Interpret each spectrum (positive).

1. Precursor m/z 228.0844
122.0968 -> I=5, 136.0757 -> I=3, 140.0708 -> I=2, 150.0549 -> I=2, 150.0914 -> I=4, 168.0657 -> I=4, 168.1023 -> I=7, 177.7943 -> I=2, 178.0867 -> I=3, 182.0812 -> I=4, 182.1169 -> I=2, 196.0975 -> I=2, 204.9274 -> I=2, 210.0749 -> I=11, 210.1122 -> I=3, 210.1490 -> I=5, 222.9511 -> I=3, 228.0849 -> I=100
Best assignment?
Tentative composition C8H15NNaO5+. The call may need more than this one scan. Observed at 0.9 min.

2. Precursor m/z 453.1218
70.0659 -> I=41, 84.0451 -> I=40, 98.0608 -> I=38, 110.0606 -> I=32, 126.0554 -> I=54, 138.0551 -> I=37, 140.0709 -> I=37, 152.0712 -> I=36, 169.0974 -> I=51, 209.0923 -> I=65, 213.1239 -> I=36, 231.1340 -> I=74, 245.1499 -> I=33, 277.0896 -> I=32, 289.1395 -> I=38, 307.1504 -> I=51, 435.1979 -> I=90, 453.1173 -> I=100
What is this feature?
Precursor loses C6H8O6 to 277.0896. By mass alone: 152.0712 C8H10NO2+, 140.0709 C7H10NO2+, 138.0551 C7H8NO2+, 126.0554 C6H8NO2+, 110.0606 C6H8NO+, 98.0608 C5H8NO+, 84.0451 C4H6NO+, 70.0659 C4H8N+. Often a marker: 84.0451 (glutamate or glutamine fragment), 70.0659 (proline immonium); isomers are possible. Observed at 0.8 min.

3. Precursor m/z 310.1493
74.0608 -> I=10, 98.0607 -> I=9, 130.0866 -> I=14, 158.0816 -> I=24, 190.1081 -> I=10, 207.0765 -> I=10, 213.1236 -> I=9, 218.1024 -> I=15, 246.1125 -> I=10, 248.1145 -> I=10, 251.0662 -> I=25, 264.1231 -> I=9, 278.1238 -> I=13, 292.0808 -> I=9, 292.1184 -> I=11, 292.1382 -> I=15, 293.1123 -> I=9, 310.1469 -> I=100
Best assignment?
C12H24NO8+; most likely C12H23NO8 as [M+H]+. No structure assigned. A better scan would help confirm this. Confidence 0.82. Observed at 1.1 min.
Peak formulas, by exact mass: 74.0608 C3H8NO+; 98.0607 C5H8NO+; 130.0866 C6H12NO2+; 158.0816 C7H12NO3+; 190.1081 C8H16NO4+; 218.1024 C9H16NO5+ (loss of C3H8O3); 248.1145 C10H18NO6+ (loss of C2H6O2); 278.1238 C11H20NO7+ (loss of CH4O)

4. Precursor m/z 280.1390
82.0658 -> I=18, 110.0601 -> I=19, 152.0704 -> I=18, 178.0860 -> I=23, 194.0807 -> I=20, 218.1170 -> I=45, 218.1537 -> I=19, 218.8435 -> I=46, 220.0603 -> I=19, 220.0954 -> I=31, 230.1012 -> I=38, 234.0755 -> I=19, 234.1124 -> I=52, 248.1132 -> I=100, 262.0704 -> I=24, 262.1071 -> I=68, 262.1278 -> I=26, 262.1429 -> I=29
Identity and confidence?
The ion is C11H22NO7+. A better scan would help confirm this. Observed at 1.1 min.

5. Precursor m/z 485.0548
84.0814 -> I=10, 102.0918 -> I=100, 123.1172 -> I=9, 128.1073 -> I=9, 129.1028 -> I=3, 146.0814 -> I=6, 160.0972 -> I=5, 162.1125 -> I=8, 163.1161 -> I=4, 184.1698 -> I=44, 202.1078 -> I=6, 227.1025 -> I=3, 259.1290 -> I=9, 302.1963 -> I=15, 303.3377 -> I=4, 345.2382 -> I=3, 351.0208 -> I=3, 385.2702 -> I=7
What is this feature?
By mass alone: 160.0972 C7H14NO3+, 146.0814 C6H12NO3+, 128.1073 C7H14NO+, 123.1172 C9H15+, 102.0918 C5H12NO+, 84.0814 C5H10N+. Observed at 0.8 min.

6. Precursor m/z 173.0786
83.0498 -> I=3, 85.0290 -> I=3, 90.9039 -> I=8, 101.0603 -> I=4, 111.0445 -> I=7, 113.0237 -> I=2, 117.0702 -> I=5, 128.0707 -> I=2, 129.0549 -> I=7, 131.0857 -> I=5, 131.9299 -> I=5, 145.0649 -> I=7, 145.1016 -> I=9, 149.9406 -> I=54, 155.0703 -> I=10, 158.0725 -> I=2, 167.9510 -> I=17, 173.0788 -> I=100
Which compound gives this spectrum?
Tentative composition C6H14NaO4+. Observed at 1.2 min.

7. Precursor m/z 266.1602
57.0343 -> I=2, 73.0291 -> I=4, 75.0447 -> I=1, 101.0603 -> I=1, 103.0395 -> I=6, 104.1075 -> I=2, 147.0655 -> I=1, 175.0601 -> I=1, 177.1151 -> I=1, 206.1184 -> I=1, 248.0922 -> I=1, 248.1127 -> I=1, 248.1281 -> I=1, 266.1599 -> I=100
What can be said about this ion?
C11H24NO6+; most likely C11H24NO6 as [M]+. No structure assigned. A better scan would help confirm this. Confidence 0.71. Observed at 0.9 min.
Structure candidates for C11H24NO6 [M]+, most likely first: C[N+](C)(C)CCOC1OC(CO)C(O)C(O)C1O 26%; C[N+](C)(C)CCOCC1OC(O)C(O)C(O)C1O 3%; none of these 71%
Peak formulas, by exact mass: 57.0343 C3H5O+; 73.0291 C3H5O2+; 75.0447 C3H7O2+; 101.0603 C5H9O2+; 103.0395 C4H7O3+; 104.1075 C5H14NO+; 147.0655 C6H11O4+; 177.1151 C11H15NO+•; 266.1599 C11H24NO6+ (precursor)

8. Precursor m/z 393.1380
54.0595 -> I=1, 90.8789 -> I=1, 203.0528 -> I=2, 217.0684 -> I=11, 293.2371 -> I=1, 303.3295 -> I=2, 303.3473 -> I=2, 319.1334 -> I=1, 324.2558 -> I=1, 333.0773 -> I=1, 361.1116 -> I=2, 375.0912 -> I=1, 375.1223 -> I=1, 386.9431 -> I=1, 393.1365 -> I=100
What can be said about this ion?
Formula candidates: C21H21N4O2S+ 0.33. Observed at 0.9 min.

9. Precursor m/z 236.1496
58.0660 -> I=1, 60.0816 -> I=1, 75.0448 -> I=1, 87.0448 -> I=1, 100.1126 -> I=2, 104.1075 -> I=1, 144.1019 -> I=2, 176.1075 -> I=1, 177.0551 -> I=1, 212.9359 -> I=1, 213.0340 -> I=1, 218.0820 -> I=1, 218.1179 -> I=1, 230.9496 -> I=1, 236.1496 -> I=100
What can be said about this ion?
Tentative composition C10H22NO5+. The call may need more than this one scan. Confidence 0.77. Observed at 0.9 min.
Structure candidates for C10H21NO5 [M]+, most likely first: C[N+](C)(C)C(CCOCC(O)CO)C(=O)[O-] 30%; none of these 70%
Peak formulas, by exact mass: 58.0660 C3H8N+; 60.0816 C3H10N+; 75.0448 C3H7O2+; 87.0448 C4H7O2+; 100.1126 C6H14N+; 104.1075 C5H14NO+; 144.1019 C7H14NO2+ (loss of C3H8O3); 236.1496 C10H22NO5+ (precursor)

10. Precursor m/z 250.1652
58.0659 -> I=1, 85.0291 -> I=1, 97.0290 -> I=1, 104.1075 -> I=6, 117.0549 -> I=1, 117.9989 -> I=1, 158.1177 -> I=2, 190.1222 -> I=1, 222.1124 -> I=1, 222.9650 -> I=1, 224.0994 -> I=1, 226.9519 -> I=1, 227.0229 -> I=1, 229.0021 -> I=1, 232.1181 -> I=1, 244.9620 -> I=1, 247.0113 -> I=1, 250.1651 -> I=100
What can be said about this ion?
Precursor loses C6H10O4 to 104.1075. By mass alone: 158.1177 C8H16NO2+, 117.0549 C5H9O3+, 104.1075 C5H14NO+, 58.0659 C3H8N+. Often a marker: 104.1075 (choline); isomers are possible. Formula candidates: C11H24NO5+ 0.22. Observed at 1.0 min.

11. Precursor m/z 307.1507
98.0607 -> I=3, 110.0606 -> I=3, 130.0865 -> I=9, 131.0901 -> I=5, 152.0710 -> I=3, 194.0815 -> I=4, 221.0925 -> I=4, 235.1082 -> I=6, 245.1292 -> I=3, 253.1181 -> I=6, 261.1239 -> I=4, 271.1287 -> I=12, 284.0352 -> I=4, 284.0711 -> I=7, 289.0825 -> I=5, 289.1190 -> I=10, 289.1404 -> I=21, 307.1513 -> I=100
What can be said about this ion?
C12H23N2O7+; most likely C12H22N2O7 as [M+H]+. No structure assigned. A better scan would help confirm this. Confidence 0.86. Observed at 1.0 min.
Peak formulas, by exact mass: 98.0607 C5H8NO+; 110.0606 C6H8NO+; 130.0865 C6H12NO2+; 152.0710 C8H10NO2+; 194.0815 C10H12NO3+; 221.0925 C11H13N2O3+ (loss of CH10O4); 235.1082 C12H15N2O3+ (loss of H8O4); 289.1404 C12H21N2O6+ (loss of H2O); 307.1513 C12H23N2O7+ (precursor)

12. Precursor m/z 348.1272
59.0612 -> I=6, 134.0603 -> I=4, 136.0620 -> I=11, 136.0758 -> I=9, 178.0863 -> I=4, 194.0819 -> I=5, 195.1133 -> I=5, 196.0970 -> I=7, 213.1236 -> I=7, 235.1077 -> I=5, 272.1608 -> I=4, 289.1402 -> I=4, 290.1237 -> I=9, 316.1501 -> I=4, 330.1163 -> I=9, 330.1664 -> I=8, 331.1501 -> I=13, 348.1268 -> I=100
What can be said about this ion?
By mass alone: 136.0758 C8H10NO+, 136.0620 C5H6N5+, 59.0612 C2H7N2+. Often a marker: 136.0758 (tyrosine immonium), 136.0620 (protonated adenine); isomers are possible. Observed at 0.8 min.

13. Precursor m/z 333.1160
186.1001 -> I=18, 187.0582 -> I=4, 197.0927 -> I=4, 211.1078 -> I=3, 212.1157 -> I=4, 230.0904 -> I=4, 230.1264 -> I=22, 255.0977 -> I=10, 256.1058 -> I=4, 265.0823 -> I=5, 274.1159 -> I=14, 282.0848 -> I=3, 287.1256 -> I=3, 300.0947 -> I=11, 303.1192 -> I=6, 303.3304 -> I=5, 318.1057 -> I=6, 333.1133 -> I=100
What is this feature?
Precursor loses C6H10O4 to 187.0582. Observed at 0.9 min.

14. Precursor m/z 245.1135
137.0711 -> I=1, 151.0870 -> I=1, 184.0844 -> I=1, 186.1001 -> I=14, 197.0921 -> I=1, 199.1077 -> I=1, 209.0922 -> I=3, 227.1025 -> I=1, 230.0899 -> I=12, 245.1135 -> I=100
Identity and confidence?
[M+H]+ of C10H16N2O5, probably Palythine, COC1=C(NCC(=O)O)CC(O)(CO)CC1=N. Likely class: Carboxylic acids and derivatives. Confidence 0.79. Observed at 0.9 min.
Structure candidates for C10H16N2O5 [M+H]+, most likely first: Palythine, COC1=C(NCC(=O)O)CC(O)(CO)CC1=N 79%; none of these 21%
Peak formulas, by exact mass: 197.0921 C9H13N2O3+ (loss of CH4O2); 199.1077 C9H15N2O3+ (loss of CH2O2); 209.0922 C10H13N2O3+ (loss of 2 H2O); 227.1025 C10H15N2O4+ (loss of H2O); 230.0899 C9H14N2O5+•; 245.1135 C10H17N2O5+ (precursor)

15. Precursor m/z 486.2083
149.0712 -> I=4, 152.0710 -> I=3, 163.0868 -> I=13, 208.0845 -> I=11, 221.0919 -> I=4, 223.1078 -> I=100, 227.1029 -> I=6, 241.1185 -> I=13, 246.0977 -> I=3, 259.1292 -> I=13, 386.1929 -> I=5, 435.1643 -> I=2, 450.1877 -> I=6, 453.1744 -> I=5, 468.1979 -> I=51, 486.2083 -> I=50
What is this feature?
Tentative composition C21H32N3O10+. Confidence 0.59. Observed at 1.2 min.
Peak formulas, by exact mass: 163.0868 C9H11N2O+; 208.0845 C10H12N2O3+•; 221.0919 C11H13N2O3+; 223.1078 C11H15N2O3+; 227.1029 C10H15N2O4+; 241.1185 C11H17N2O4+; 259.1292 C11H19N2O5+; 386.1929 C17H28N3O7+; 450.1877 C21H28N3O8+ (loss of 2 H2O); 468.1979 C21H30N3O9+ (loss of H2O); 486.2083 C21H32N3O10+ (precursor)

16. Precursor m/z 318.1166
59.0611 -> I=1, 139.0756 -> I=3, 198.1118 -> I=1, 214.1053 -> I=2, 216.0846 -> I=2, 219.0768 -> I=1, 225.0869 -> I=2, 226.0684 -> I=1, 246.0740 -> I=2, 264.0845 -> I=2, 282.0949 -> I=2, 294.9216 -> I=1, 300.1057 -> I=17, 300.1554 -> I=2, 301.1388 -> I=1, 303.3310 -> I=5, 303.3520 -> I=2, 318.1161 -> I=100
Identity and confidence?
C11H21NNaO8+; most likely C11H21NO8 as [M+Na]+. No structure assigned. Another ion of the same compound would help confirm this. Confidence 0.75. Observed at 0.8 min.
Peak formulas, by exact mass: 139.0756 C8H11O2+; 214.1053 C8H17NNaO4+; 216.0846 C7H15NNaO5+; 226.0684 C8H13NNaO5+ (loss of C3H8O3); 300.1057 C11H19NNaO7+ (loss of H2O); 318.1161 C11H21NNaO8+ (precursor)

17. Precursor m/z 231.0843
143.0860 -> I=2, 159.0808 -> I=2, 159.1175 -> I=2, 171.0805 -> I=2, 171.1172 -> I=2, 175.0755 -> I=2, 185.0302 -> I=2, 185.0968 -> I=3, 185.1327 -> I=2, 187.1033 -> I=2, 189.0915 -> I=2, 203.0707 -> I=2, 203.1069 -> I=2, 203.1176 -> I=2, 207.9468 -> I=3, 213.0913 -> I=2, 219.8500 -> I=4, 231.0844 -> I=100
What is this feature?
By mass alone: 171.1172 C13H15+, 159.1175 C12H15+, 143.0860 C11H11+. Observed at 0.9 min.

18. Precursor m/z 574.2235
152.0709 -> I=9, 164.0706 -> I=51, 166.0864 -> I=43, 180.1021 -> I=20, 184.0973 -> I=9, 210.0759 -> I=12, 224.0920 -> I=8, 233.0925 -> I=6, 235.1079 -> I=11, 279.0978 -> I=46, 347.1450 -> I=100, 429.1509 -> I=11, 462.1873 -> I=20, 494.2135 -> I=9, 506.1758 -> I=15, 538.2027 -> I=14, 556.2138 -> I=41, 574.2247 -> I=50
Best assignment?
Precursor loses H2O to 556.2138, 2 H2O to 538.2027. By mass alone: 152.0709 C8H10NO2+. Observed at 1.1 min.

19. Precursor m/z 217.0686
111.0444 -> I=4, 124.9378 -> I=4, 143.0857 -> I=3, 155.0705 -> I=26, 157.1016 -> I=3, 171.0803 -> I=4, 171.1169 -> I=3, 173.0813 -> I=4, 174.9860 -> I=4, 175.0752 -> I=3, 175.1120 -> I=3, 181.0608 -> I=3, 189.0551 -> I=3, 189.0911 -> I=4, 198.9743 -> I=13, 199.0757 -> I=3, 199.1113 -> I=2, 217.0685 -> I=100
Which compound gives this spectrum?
Tentative composition C7H14NaO6+. The call may need more than this one scan. Observed at 0.8 min.

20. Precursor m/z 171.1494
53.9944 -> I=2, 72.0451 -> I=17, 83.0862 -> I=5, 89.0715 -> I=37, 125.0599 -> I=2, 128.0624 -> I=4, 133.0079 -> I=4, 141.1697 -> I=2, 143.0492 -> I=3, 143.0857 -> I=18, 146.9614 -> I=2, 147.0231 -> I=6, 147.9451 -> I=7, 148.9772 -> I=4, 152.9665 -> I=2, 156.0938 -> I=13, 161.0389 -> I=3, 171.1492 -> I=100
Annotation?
Tentatively 3-Cyclohexyl-1,1-dimethylurea, CN(C)C(=O)NC1CCCCC1 (C9H18N2O, [M+H]+). Confidence 0.54. Observed at 1.0 min.
Structure candidates for C9H18N2O [M+H]+, most likely first: 3-Cyclohexyl-1,1-dimethylurea, CN(C)C(=O)NC1CCCCC1 54%; none of these 46%
Peak formulas, by exact mass: 72.0451 C3H6NO+ (loss of C6H13N); 83.0862 C6H11+ (loss of C3H8N2O); 89.0715 C3H9N2O+ (loss of C6H10); 171.1492 C9H19N2O+ (precursor)

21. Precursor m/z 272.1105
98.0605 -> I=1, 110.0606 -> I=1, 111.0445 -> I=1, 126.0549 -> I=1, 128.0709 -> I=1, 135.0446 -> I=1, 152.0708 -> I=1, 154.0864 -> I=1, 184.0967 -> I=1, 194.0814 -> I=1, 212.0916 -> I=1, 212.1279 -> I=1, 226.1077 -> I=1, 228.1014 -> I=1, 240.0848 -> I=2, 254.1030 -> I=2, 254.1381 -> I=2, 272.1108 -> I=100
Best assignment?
Precursor loses CH4O to 240.0848. By mass alone: 128.0709 C6H10NO2+, 110.0606 C6H8NO+, 98.0605 C5H8NO+. Observed at 1.1 min.

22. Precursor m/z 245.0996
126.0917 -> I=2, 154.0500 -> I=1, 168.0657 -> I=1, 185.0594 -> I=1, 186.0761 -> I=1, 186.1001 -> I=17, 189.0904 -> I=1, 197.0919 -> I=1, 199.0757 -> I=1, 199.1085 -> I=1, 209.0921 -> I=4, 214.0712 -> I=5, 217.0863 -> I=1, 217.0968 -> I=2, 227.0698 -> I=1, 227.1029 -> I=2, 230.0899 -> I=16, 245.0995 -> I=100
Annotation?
By mass alone: 126.0917 C7H12NO+. Observed at 1.1 min.

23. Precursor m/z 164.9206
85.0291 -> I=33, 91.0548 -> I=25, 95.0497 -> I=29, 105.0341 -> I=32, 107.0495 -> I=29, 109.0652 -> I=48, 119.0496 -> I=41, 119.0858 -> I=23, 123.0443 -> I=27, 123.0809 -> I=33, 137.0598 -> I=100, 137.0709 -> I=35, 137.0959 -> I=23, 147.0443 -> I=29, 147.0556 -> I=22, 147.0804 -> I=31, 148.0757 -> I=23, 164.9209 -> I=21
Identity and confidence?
No annotation. Observed at 0.8 min.

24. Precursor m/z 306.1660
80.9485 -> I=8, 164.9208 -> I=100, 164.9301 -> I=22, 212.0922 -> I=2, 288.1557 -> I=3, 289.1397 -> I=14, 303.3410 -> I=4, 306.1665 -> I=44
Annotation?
Tentative composition C12H24N3O6+. Another ion of the same compound would help confirm this. Much of the strong signal is not assigned to this ion. Observed at 0.7 min.

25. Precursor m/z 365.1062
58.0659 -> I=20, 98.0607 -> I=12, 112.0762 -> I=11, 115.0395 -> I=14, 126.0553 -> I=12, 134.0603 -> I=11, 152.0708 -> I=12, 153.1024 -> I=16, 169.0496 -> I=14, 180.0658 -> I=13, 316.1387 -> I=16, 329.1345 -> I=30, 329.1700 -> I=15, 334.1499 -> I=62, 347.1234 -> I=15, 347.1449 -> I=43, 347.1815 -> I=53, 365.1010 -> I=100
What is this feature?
By mass alone: 153.1024 C8H13N2O+, 152.0708 C8H10NO2+, 126.0553 C6H8NO2+, 115.0395 C5H7O3+, 112.0762 C6H10NO+, 98.0607 C5H8NO+, 58.0659 C3H8N+. Observed at 1.0 min.

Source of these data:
Listed for the study as a whole: Synechococcus, environmental samples
Instrument: Orbitrap QExactive HF
Preparation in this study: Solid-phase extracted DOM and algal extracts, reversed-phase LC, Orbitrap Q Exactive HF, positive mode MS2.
Material: marine DOM
Study: DOM Interlab-LCMS 2021 - lab15
Keywords: DOM, Interlab Study
